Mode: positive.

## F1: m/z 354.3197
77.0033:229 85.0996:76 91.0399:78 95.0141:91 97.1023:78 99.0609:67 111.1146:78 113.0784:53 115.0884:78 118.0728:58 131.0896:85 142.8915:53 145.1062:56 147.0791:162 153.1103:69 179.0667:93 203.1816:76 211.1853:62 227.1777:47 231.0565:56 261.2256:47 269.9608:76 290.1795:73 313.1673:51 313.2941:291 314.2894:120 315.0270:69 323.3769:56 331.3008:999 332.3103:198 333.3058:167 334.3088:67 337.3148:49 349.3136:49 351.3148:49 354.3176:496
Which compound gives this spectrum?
Fragments with one fitting formula: 111.1146 C8H15+, 97.1023 C7H13+, 85.0996 C6H13+. Formula: undetermined. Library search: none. Eluted at 330 s.

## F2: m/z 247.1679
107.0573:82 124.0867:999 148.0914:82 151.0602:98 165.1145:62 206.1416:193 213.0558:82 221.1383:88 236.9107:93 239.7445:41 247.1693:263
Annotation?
Best ion formula, uncertain: C12H19N6+. A better scan would help confirm this. Eluted at 330 s.
Annotated peaks: m/z 165.1145 C8H13N4+ (loss of C4H6N2); m/z 124.0867 C6H10N3+ (loss of C6H9N3)

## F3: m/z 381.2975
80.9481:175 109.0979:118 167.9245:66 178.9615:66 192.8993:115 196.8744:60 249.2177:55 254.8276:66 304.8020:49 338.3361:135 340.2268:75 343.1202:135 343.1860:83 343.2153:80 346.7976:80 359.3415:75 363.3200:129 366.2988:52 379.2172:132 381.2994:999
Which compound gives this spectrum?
Ion formula C21H42NaO4+; adduct and structure open. This ion alone may not settle the call. Eluted at 333 s.

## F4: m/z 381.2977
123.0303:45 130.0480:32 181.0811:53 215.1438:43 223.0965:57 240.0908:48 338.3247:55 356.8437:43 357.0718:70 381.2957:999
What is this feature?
Best ion formula, uncertain: C21H42NaO4+. This ion alone may not settle the call. Eluted at 335 s.

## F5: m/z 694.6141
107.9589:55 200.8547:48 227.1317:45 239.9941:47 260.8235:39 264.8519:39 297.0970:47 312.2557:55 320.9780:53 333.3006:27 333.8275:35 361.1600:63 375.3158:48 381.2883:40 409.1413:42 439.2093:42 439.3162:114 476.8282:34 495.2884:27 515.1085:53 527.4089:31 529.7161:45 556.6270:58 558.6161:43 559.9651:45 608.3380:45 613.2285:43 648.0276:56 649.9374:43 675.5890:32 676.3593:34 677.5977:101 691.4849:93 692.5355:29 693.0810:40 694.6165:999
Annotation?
Best ion formula, uncertain: C46H80NO3+. Eluted at 338 s.

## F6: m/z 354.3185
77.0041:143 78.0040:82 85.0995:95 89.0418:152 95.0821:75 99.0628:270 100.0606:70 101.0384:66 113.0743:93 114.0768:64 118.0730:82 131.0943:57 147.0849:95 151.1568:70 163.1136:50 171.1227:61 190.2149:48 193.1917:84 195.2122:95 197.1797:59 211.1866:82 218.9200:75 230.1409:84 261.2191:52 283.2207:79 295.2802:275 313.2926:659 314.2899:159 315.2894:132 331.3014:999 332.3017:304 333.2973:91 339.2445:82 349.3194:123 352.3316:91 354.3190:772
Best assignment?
Fragments with one fitting formula: 101.0384 C8H5+, 85.0995 C6H13+. Formula: undetermined. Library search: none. Eluted at 340 s.

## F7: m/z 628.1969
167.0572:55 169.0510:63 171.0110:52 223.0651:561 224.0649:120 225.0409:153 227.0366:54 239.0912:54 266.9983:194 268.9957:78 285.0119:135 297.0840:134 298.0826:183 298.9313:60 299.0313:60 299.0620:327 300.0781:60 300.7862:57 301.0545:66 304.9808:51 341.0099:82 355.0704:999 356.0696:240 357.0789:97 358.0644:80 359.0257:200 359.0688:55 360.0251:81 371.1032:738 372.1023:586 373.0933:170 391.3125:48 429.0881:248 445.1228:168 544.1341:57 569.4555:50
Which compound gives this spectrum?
Likely siloxane background ion. Eluted at 344 s.

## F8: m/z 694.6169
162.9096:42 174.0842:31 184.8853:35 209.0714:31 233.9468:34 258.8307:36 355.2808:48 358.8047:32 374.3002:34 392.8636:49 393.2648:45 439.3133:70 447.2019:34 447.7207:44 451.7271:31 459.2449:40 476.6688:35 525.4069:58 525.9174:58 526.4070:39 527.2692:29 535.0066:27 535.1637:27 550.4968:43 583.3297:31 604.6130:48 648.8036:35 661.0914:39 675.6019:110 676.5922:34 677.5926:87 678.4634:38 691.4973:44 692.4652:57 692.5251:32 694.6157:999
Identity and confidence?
Losses from the precursor: NH3 to 677.5926. Tentative formulas, best first: C45H80N3O2+, score 0.09. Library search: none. Eluted at 351 s.

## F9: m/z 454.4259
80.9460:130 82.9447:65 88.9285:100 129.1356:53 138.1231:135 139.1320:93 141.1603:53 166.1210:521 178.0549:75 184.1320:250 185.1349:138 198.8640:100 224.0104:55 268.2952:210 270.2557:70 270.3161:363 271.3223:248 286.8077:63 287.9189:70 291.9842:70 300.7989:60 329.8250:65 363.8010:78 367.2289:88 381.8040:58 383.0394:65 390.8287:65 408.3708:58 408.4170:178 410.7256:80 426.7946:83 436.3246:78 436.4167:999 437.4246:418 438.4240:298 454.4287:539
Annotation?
[M+H]+ of C28H55NO3; a weak lead is 10-(octadecylamino)-10-oxodecanoic acid, CCCCCCCCCCCCCCCCCCNC(=O)CCCCCCCCC(=O)O or something close to it. Eluted at 353 s.
Annotated peaks: m/z 454.4287 C28H56NO3+ precursor; m/z 436.4167 C28H54NO2+ (loss of H2O); m/z 408.4170 C27H54NO+ (loss of CH2O2); m/z 270.3161 C18H40N+ (loss of C10H16O3); m/z 184.1320 C10H18NO2+; m/z 166.1210 C10H16NO+
Structure candidates for C28H55NO3 [M+H]+, most likely first: 10-(octadecylamino)-10-oxodecanoic acid, CCCCCCCCCCCCCCCCCCNC(=O)CCCCCCCCC(=O)O, p=0.62; none of these, p=0.38

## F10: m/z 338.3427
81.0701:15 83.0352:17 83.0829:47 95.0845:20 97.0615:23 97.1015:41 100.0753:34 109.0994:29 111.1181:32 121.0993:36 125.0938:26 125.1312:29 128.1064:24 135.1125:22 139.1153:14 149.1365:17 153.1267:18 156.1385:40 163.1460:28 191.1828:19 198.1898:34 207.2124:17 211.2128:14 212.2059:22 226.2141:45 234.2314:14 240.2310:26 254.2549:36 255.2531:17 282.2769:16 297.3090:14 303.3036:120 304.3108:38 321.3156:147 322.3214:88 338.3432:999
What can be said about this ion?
C22H44NO+; most likely C22H43NO as [M+H]+. No structure assigned. Class: Fatty Acyls. Eluted at 358 s.
Annotated peaks: m/z 338.3432 C22H44NO+ precursor; m/z 321.3156 C22H41O+ (loss of NH3); m/z 303.3036 C22H39+ (loss of H2O + NH3); m/z 282.2769 C18H36NO+ (loss of C4H8); m/z 240.2310 C15H30NO+ (loss of C7H14); m/z 226.2141 C14H28NO+ (loss of C8H16); m/z 163.1460 C12H19+ (loss of C10H25NO); m/z 156.1385 C9H18NO+ (loss of C13H26); m/z 153.1267 C10H17O+ (loss of C12H27N); m/z 128.1064 C7H14NO+; m/z 125.1312 C9H17+; m/z 121.0993 C9H13+; m/z 109.0994 C8H13+; m/z 100.0753 C5H10NO+; m/z 97.1015 C7H13+; m/z 95.0845 C7H11+; m/z 81.0701 C6H9+

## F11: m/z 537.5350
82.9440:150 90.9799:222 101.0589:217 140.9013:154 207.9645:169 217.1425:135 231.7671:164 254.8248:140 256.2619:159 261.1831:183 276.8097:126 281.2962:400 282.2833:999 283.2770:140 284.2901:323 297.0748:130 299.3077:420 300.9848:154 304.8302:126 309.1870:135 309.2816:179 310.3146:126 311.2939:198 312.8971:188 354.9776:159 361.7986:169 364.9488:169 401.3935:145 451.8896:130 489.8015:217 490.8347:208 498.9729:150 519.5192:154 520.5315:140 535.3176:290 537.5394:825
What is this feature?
Best ion formula, uncertain: C34H69N2O2+. Eluted at 360 s.

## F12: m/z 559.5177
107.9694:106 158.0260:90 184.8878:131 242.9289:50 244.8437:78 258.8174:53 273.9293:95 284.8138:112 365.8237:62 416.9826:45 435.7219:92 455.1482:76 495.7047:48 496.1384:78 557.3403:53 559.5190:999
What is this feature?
Best ion formula, uncertain: C34H68N2NaO2+. This ion alone may not settle the call. Eluted at 360 s.

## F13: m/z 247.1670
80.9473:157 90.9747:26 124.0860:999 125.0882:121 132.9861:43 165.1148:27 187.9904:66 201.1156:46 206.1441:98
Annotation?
Best ion formula, uncertain: C12H19N6+. A better scan would help confirm this. Eluted at 361 s.
Annotated peaks: m/z 124.0860 C6H10N3+ (loss of C6H9N3)

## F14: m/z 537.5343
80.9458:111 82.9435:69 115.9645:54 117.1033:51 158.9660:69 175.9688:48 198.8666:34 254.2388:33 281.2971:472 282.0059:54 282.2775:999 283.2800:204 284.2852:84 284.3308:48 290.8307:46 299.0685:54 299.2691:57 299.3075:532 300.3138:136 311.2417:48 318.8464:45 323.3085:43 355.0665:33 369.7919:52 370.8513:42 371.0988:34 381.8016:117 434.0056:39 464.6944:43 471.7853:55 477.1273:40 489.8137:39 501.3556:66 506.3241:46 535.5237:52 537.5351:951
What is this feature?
[M+H]+ of C34H68N2O2; a weak lead is N-[2-(hexadecanoylamino)ethyl]hexadecanamide, CCCCCCCCCCCCCCCC(=O)NCCNC(=O)CCCCCCCCCCCCCCC or something close to it. A better scan would help confirm this. Eluted at 361 s.
Annotated peaks: m/z 537.5351 C34H69N2O2+ precursor; m/z 299.3075 C18H39N2O+; m/z 299.2691 C17H35N2O2+; m/z 284.3308 C19H42N+; m/z 282.2775 C18H36NO+; m/z 117.1033 C5H13N2O+
Structure candidates for C34H68N2O2 [M+H]+, most likely first: N-[2-(hexadecanoylamino)ethyl]hexadecanamide, CCCCCCCCCCCCCCCC(=O)NCCNC(=O)CCCCCCCCCCCCCCC, p=0.63; none of these, p=0.37

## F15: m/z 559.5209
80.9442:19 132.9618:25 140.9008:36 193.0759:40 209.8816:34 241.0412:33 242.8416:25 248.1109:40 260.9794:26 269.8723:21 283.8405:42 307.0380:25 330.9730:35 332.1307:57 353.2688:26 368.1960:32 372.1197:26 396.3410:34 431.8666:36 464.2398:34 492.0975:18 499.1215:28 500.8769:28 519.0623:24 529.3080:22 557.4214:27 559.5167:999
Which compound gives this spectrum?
Ion formula C34H68N2NaO2+; adduct and structure open. This ion alone may not settle the call. Eluted at 362 s.

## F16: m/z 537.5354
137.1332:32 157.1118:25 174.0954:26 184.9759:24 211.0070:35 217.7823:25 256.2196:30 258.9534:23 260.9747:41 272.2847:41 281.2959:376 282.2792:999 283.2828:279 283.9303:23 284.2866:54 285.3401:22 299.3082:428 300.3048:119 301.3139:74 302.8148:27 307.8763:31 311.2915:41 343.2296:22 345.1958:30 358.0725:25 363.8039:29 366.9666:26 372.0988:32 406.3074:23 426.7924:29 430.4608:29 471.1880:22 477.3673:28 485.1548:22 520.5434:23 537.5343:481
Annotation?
[M+H]+ of C34H68N2O2; a weak lead is N-[2-(hexadecanoylamino)ethyl]hexadecanamide, CCCCCCCCCCCCCCCC(=O)NCCNC(=O)CCCCCCCCCCCCCCC or something close to it. A better scan would help confirm this. Eluted at 362 s.
Annotated peaks: m/z 537.5343 C34H69N2O2+ precursor; m/z 311.2915 C20H39O2+; m/z 282.2792 C18H36NO+; m/z 281.2959 C18H37N2+
Structure candidates for C34H68N2O2 [M+H]+, most likely first: N-[2-(hexadecanoylamino)ethyl]hexadecanamide, CCCCCCCCCCCCCCCC(=O)NCCNC(=O)CCCCCCCCCCCCCCC, p=0.63; none of these, p=0.37

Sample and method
Organism: Homo sapiens
Acquired on: maXis
Run type: standard
Data set: DrugMetabolism
